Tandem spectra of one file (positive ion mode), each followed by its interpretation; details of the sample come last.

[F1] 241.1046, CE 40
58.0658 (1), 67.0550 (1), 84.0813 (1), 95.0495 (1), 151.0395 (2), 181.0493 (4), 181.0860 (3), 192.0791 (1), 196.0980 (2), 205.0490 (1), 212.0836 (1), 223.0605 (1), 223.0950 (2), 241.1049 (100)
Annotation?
Losses from the precursor: H2O to 223.0950. Small ions: 84.0813 C5H10N+, 67.0550 C5H7+. Often a marker: 84.0813 (lysine or pipecolate immonium); isomers are possible. Formula: undetermined. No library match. Observed at 317 s.

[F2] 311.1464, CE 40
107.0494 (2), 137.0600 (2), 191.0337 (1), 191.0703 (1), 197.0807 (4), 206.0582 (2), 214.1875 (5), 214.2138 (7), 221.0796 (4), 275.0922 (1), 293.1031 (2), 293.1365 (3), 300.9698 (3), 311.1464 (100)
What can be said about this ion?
Losses from the precursor: H2O to 293.1365. Small ions: 107.0494 C7H7O+. Formula: undetermined. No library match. Observed at 317 s.

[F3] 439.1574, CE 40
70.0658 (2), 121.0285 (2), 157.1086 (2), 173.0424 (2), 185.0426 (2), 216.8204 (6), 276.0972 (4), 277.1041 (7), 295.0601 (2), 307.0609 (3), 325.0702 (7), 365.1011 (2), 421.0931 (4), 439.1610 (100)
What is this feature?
Losses from the precursor: C6H10O5 to 277.1041. Small ions: 157.1086 C6H13N4O+, 70.0658 C4H8N+. Often a marker: 70.0658 (proline immonium); isomers are possible. Formula: undetermined. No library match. Observed at 317 s.

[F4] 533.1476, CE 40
85.0284 (2), 106.0287 (2), 119.0485 (2, C8H7O+), 124.0390 (3), 147.0433 (3), 175.0386 (6, C10H7O3+), 177.0543 (3, C10H9O3+), 205.0476 (4, C9H10NaO4+), 206.0554 (2), 207.0646 (7), 227.0525 (34, C8H12NaO6+), 300.9545 (6), 329.0841 (56, C12H18NaO9+), 533.1489 (100, C20H30NaO15+ (precursor))
What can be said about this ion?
Ion formula probably C20H30NaO15+. Estimated probability 0.61. Observed at 318 s.
Structure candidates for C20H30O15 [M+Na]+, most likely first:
- CC(=O)OCC1OC(OC2(COC(C)=O)OC(CO)C(O)C2O)C(OC(C)=O)C(OC(C)=O)C1O, p=9%
- CC(=O)OCC1OC(OC2(COC(C)=O)OC(CO)C(O)C2O)C(OC(C)=O)C(O)C1OC(C)=O, p=7%
- not listed, p=84%

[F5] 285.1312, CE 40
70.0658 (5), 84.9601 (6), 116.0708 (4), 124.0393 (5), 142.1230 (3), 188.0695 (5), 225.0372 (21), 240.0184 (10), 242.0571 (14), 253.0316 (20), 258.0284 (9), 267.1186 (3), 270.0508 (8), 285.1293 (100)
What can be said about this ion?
Small ions: 142.1230 C8H16NO+, 116.0708 C5H10NO2+, 70.0658 C4H8N+. Often a marker: 70.0658 (proline immonium); isomers are possible. Formula: undetermined. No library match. The spectrum may be mixed. Observed at 318 s.

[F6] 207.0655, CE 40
91.0547 (51, C7H7+ benzyl/tropylium), 119.0493 (65, C8H7O+), 132.0207 (7), 146.0600 (8), 147.0440 (61, C9H7O2+ coumaroyl acylium), 148.0660 (8), 149.0235 (5, C8H5O3+), 157.0400 (5), 164.0704 (7), 175.0390 (100, C10H7O3+), 179.0701 (10, C10H11O3+), 190.0764 (20), 192.0421 (5), 207.0652 (64, C11H11O4+ (precursor))
What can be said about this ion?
[M+H-H2O]+ of C11H12O5, probably Sinapic acid, COc1cc(C=CC(=O)O)cc(OC)c1O. Class: Cinnamic acids and derivatives. Estimated probability 0.81. Observed at 318 s.
Structure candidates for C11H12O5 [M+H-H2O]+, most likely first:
- Sinapic acid, COc1cc(C=CC(=O)O)cc(OC)c1O, p=81%
- not listed, p=19%

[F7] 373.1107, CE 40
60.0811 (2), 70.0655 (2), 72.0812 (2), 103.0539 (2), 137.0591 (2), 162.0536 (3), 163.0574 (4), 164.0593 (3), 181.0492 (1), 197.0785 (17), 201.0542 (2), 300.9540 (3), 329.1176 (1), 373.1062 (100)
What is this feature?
Losses from the precursor: C6H8O6 to 197.0785. Small ions: 103.0539 C8H7+, 72.0812 C4H10N+, 70.0655 C4H8N+, 60.0811 C3H10N+. Formula: undetermined. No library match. Observed at 318 s.

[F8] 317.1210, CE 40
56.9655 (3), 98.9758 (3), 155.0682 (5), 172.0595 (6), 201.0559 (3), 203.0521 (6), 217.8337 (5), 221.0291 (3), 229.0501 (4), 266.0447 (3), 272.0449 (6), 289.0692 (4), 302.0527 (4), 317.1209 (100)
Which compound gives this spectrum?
Losses from the precursor: C6H10O5 to 155.0682. Formula: undetermined. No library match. Observed at 319 s.

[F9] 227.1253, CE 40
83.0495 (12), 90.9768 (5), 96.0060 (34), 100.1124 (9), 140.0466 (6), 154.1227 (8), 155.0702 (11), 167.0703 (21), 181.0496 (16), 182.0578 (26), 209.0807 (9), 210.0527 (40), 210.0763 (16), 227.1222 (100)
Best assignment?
Formula: undetermined. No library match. The spectrum may be mixed. Observed at 319 s.

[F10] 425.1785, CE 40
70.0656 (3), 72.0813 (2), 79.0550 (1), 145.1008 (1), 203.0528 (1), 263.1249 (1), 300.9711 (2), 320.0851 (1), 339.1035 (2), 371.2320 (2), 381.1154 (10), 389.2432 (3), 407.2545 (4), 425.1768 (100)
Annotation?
Small ions: 79.0550 C6H7+, 72.0813 C4H10N+, 70.0656 C4H8N+. Often a marker: 70.0656 (proline immonium); isomers are possible. Formula: undetermined. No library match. The spectrum may be mixed. Observed at 319 s.

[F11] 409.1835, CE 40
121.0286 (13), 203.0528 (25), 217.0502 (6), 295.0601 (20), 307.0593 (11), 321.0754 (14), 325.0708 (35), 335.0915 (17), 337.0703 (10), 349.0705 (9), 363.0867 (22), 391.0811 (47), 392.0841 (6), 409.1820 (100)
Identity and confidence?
Ion formula probably C19H30NaO8+. The spectrum may be mixed. Observed at 319 s.

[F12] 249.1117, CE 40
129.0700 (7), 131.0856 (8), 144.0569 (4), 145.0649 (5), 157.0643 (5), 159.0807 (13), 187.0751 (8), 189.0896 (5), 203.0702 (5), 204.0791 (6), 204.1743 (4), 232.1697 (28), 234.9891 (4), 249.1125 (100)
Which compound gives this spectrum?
Small ions: 131.0856 C10H11+, 129.0700 C10H9+. Formula: undetermined. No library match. The spectrum may be mixed. Observed at 319 s.

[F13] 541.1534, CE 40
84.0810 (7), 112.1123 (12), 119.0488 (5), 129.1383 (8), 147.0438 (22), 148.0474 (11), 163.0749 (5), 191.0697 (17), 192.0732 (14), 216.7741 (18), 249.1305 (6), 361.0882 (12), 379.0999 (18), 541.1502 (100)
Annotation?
Losses from the precursor: C6H10O5 to 379.0999. Small ions: 129.1383 C7H17N2+, 112.1123 C7H14N+, 84.0810 C5H10N+. Often a marker: 84.0810 (lysine or pipecolate immonium); isomers are possible. Formula: undetermined. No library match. Observed at 319 s.

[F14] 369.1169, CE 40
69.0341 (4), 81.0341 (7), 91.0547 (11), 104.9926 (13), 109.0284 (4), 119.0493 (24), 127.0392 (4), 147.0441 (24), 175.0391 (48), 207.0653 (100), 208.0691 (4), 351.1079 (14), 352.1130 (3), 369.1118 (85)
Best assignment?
Losses from the precursor: H2O to 351.1079, C6H10O5 to 207.0653. Small ions: 91.0547 C7H7+, 81.0341 C5H5O+. Tentative formulas, best first: C16H18N4NaO5+, score 0.28. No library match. Observed at 320 s.

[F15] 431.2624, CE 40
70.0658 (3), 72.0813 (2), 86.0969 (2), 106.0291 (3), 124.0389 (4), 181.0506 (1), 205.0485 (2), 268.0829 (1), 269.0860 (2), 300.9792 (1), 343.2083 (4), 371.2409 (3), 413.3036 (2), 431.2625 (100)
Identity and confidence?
Losses from the precursor: C2H4O2 to 371.2409. Small ions: 86.0969 C5H12N+, 72.0813 C4H10N+, 70.0658 C4H8N+. Often a marker: 86.0969 (leucine or isoleucine immonium), 70.0658 (proline immonium); isomers are possible. Formula: undetermined. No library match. Observed at 320 s.

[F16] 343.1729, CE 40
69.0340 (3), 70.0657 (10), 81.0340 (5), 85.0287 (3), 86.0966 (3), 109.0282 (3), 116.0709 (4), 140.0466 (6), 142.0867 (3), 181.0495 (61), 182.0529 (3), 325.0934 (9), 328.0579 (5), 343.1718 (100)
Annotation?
Small ions: 116.0709 C5H10NO2+, 85.0287 C4H5O2+, 81.0340 C5H5O+, 70.0657 C4H8N+. Often a marker: 70.0657 (proline immonium); isomers are possible. Formula: undetermined. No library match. The spectrum may be mixed. Observed at 320 s.

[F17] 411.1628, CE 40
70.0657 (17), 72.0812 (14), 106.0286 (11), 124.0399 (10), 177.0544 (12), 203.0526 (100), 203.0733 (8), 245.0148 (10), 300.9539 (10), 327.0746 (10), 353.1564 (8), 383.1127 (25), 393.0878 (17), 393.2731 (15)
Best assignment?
Small ions: 124.0399 C6H6NO2+, 72.0812 C4H10N+, 70.0657 C4H8N+. Often a marker: 70.0657 (proline immonium); isomers are possible. Formula: undetermined. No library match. The spectrum may be mixed. Observed at 320 s.

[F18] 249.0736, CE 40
91.0546 (5, C7H7+), 129.0698 (10, C10H9+), 131.0856 (9, C10H11+), 157.0654 (5, C11H9O+), 159.0803 (15), 161.0963 (6), 171.0814 (5), 175.0761 (5, C11H11O2+), 187.0750 (10), 189.0919 (5), 203.0696 (6), 204.0779 (7), 232.1696 (29), 249.0731 (100, C11H14NaO5+ (precursor))
Identity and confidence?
Ion formula C11H14NaO5+; adduct and structure open. Class: Organooxygen compounds. This ion alone may not settle the call. Estimated probability 0.98. Observed at 321 s.

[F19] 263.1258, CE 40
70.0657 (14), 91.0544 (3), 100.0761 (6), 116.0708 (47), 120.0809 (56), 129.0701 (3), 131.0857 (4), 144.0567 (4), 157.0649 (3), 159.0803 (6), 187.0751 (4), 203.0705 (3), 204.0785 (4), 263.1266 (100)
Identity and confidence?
Small ions: 120.0809 C8H10N+, 116.0708 C5H10NO2+, 100.0761 C5H10NO+, 70.0657 C4H8N+. Often a marker: 120.0809 (phenylalanine immonium), 70.0657 (proline immonium); isomers are possible. Formula: undetermined. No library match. Observed at 321 s.

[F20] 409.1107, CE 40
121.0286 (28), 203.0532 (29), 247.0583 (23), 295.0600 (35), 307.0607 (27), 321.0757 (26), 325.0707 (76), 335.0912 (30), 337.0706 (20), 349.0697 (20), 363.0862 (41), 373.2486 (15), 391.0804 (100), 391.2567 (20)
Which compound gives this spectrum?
Reads as metal adduct ion. Estimated probability 0.58. The spectrum may be mixed. Observed at 322 s.

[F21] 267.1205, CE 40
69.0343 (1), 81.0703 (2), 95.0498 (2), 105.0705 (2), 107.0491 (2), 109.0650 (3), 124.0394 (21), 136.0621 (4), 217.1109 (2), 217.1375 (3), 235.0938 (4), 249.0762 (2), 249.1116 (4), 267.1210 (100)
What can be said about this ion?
Losses from the precursor: H2O to 249.1116, CH4O to 235.0938. Tentative formulas, best first: C10H15N6O3+, score 0.66. Top candidate: [M+H]+ of C10H14N6O3. Under C10H15N6O3+: main product ions: 235.0938 C9H11N6O2+, 136.0621 C5H6N5+, 124.0394 C6H6NO2+, 95.0498 C6H7O+, 81.0703 C6H9+, 69.0343 C4H5O+. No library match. Observed at 322 s.

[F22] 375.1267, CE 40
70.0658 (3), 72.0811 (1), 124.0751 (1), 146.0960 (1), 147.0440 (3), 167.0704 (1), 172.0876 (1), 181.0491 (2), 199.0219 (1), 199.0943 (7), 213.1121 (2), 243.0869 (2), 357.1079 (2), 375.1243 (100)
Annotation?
Losses from the precursor: C6H8O6 to 199.0943. Small ions: 72.0811 C4H10N+, 70.0658 C4H8N+. Often a marker: 70.0658 (proline immonium); isomers are possible. Formula: undetermined. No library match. Observed at 322 s.

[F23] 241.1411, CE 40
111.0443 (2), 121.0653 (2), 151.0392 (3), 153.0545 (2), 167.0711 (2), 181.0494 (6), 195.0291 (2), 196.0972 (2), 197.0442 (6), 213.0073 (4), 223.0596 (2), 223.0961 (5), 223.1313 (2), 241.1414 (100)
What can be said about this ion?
Formula: undetermined. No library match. The spectrum may be mixed. Observed at 322 s.

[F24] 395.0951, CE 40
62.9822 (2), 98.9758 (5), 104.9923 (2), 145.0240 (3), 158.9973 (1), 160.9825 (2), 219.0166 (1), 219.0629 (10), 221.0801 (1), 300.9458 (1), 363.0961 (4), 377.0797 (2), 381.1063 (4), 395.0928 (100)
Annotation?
Losses from the precursor: C6H8O6 to 219.0629. Formula: undetermined. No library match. Observed at 323 s.

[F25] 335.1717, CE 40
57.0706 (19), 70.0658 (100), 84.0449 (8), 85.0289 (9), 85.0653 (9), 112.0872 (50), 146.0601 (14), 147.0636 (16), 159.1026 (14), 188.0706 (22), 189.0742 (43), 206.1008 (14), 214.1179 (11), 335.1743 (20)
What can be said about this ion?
Small ions: 159.1026 C8H15O3+, 112.0872 C5H10N3+, 85.0653 C5H9O+, 85.0289 C4H5O2+, 84.0449 C4H6NO+, 70.0658 C4H8N+, 57.0706 C4H9+. Often a marker: 70.0658 (proline immonium); isomers are possible. Tentative formulas, best first: C16H23N4O4+, score 0.40. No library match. The spectrum may be mixed. Observed at 323 s.

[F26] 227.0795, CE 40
73.0291 (27, C3H5O2+), 100.1125 (17), 123.0441 (8, C7H7O2+), 140.0468 (35, C8H7NNa+), 153.0549 (6), 155.0703 (70, C9H10NNa+•), 167.0703 (21, C10H10NNa+•), 168.1381 (5), 178.0625 (6), 181.0496 (100, C10H8NNaO+•), 181.0863 (5), 195.0654 (4), 209.0809 (29), 210.0528 (6, C11H9NNaO2+)
What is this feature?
[M+Na]+ of C11H12N2O2, probably Tryptophan, NC(Cc1c[nH]c2ccccc12)C(=O)O. Class: Indoles and derivatives. This ion alone may not settle the call. Estimated probability 0.78. The spectrum may be mixed. Observed at 323 s.

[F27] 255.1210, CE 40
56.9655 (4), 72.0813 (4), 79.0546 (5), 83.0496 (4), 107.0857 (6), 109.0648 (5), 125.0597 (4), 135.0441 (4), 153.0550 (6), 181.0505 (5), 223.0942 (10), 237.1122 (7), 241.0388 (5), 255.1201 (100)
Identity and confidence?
Losses from the precursor: H2O to 237.1122. Small ions: 107.0857 C8H11+, 83.0496 C5H7O+, 79.0546 C6H7+, 72.0813 C4H10N+. Formula: undetermined. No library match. Observed at 324 s.

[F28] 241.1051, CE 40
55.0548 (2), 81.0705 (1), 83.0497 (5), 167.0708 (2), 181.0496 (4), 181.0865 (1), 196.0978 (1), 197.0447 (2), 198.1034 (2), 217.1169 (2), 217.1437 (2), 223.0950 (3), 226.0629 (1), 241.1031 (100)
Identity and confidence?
Losses from the precursor: H2O to 223.0950. Small ions: 83.0497 C5H7O+, 81.0705 C6H9+, 55.0548 C4H7+. Formula: undetermined. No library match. The spectrum may be mixed. Observed at 324 s.

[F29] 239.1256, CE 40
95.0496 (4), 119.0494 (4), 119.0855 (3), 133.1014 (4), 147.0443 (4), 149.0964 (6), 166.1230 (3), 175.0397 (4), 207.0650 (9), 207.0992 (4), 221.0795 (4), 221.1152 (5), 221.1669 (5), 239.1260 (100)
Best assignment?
Losses from the precursor: H2O to 221.1152, CH4O to 207.0992. Small ions: 166.1230 C10H16NO+. Formula: undetermined. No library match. The spectrum may be mixed. Observed at 324 s.

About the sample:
Organism: Triticum aestivum
Acquired on: Thermo Q Exactive HF-X Orbitrap
Sample metadata: extract: 80% methanol; material: grain; strain: Zhengmai 7698; method: positive polarity, C18; cultivar: ZM7698; chromatography: Reversed phase; Thermo Hypersil GOLD C18 (100 x 2.1mm, 1.9um)
Dataset: Comparative untargeted metabolomics analysis the wheat grains in cultivars zhengmai 7698 and zhoumai 22
